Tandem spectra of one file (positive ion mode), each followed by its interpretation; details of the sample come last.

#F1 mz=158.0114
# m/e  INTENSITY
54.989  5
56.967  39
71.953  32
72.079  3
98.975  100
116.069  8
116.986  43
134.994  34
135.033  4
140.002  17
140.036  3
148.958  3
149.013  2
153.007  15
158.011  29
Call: Likely inorganic or metal-containing ion. Elutes at 0.2 min.

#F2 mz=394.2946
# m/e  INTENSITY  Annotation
133.102  3
135.078  27
161.094  20  C11H13O+
173.094  5
191.105  63  C12H15O2+
199.146  6  C15H19+
203.138  4
209.116  64  C12H17O3+
281.236  3
295.246  3
302.187  10
303.184  4
323.234  3
323.245  6
331.258  8
341.249  22  C23H33O2+
359.255  20  C23H35O3+
376.163  4
376.209  100
376.258  14  C23H36O4+•
376.279  12
377.259  52
Call: Tentative composition C23H40NO4+. Elutes at 0.5 min.

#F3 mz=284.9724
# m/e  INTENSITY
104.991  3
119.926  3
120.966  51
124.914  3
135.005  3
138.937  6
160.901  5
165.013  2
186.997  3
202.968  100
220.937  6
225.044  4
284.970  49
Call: Likely inorganic or metal-containing ion. Elutes at 0.4 min.

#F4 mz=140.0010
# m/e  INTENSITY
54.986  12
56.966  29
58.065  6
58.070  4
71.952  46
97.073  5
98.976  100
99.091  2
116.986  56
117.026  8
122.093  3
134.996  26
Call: Likely inorganic or metal-containing ion. Elutes at 0.1 min.

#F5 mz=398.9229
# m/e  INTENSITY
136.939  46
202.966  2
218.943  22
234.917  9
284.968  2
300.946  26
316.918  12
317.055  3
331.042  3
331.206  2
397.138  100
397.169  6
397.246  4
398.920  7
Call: Likely inorganic or metal-containing ion. Elutes at 0.5 min.

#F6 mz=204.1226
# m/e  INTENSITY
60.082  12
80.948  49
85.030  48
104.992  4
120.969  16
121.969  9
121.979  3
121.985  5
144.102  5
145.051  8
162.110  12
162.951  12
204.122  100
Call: Composition C9H18NO4+; not identified further. This scan alone may not settle the call. Elutes at 0.4 min.

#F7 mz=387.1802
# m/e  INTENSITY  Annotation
69.035  3
93.069  4  C7H9+
105.070  100  C8H9+
111.043  3
119.046  5
121.064  17  C8H9O+
127.039  4
147.067  4
160.900  2
241.158  2
267.113  4
281.103  3
289.067  4
303.035  5
305.145  3
329.213  6
347.023  19
347.124  10
347.150  2
347.184  40
347.219  21
387.179  76  C22H27O6+ (precursor)
Call: Tentatively Cc1ccc(C2OC3COC(c4ccc(C)cc4)OC3C(C(O)CO)O2)cc1 (C22H26O6, [M+H]+). This scan alone may not settle the call. Elutes at 0.5 min.
Candidates for C22H26O6 [M+H]+, with the chance of each: Cc1ccc(C2OC3COC(c4ccc(C)cc4)OC3C(C(O)CO)O2)cc1 (0.61); something else (0.39)

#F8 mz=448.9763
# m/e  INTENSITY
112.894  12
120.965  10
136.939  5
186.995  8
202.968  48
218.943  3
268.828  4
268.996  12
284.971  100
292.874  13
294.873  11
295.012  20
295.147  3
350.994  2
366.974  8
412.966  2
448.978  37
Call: Likely inorganic or metal-containing ion. Elutes at 0.4 min.

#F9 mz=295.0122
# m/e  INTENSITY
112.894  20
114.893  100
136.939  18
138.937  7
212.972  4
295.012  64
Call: Likely inorganic or metal-containing ion. Elutes at 0.4 min.

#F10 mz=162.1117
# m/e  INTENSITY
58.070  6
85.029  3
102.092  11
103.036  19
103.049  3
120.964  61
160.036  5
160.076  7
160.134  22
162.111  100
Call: Tentative composition C7H16NO3+. This scan alone may not settle the call. Elutes at 0.4 min.

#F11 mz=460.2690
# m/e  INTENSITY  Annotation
119.085  56  C9H11+
129.054  1
135.080  17  C9H11O+
147.064  1
281.136  9  C15H21O5+
295.116  2
415.210  68  C24H31O6+
437.190  6
443.206  1
456.168  11
460.268  100  C26H38NO6+ (precursor)
Call: Tentative composition C26H38NO6+. Elutes at 0.6 min.

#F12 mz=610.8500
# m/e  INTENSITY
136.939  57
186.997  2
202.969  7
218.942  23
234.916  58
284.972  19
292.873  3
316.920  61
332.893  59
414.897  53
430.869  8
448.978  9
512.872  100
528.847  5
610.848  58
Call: Likely inorganic or metal-containing ion. Elutes at 0.4 min.

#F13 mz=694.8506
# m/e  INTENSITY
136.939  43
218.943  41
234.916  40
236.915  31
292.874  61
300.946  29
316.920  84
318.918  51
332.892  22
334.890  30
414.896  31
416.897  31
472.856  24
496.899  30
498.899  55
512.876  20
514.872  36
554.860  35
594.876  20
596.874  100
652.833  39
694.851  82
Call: Likely inorganic or metal-containing ion. Elutes at 0.4 min.

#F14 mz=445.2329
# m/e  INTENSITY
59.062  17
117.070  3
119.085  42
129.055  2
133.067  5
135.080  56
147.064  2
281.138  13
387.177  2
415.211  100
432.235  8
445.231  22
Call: Composition C24H33N2O6+; not identified further. Another ion of the same compound would help confirm this. Elutes at 0.5 min.

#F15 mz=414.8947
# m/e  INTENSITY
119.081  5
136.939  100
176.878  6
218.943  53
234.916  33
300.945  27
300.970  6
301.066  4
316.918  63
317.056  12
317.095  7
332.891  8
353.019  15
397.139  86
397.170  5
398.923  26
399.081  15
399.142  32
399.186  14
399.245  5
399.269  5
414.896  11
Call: Likely inorganic or metal-containing ion. Elutes at 0.5 min.

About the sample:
Organism: Mus musculus
Study design: Mouse dams were fed control, Mediterranean or Western high-fat diets, with or without bisphenol A, before and during pregnancy and lactation. Offspring were weaned onto control diet and their plasma was profiled by untargeted LC-MS at 10 months. The study asks whether prenatal diet affects metabolic programming.
This injection: material: plasma; time: 10 months; treatment: maternal Western diet plus BPA
Dataset: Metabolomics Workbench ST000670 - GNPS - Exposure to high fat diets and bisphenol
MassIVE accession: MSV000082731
